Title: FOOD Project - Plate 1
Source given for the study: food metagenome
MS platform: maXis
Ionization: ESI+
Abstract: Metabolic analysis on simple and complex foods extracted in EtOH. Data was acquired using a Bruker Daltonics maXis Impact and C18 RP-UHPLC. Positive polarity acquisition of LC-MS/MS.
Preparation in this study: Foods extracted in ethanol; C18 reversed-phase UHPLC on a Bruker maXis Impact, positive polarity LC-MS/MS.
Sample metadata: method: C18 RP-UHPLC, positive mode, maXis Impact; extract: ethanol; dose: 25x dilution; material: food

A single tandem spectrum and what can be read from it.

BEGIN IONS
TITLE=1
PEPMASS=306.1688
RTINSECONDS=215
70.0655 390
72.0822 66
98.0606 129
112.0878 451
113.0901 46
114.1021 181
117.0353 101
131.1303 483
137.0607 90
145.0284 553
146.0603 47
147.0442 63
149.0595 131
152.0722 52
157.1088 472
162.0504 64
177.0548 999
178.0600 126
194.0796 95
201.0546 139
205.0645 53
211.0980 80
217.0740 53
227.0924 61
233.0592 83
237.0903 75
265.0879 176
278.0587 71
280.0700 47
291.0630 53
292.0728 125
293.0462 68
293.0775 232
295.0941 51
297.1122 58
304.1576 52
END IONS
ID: Small ions: 137.0607 C8H9O2+, 114.1021 C5H12N3+, 98.0606 C5H8NO+, 70.0655 C4H8N+. Commonly read as 70.0655 (proline immonium), though other structures fit. Tentative formulas, best first: C17H24NO4+, score 0.27.
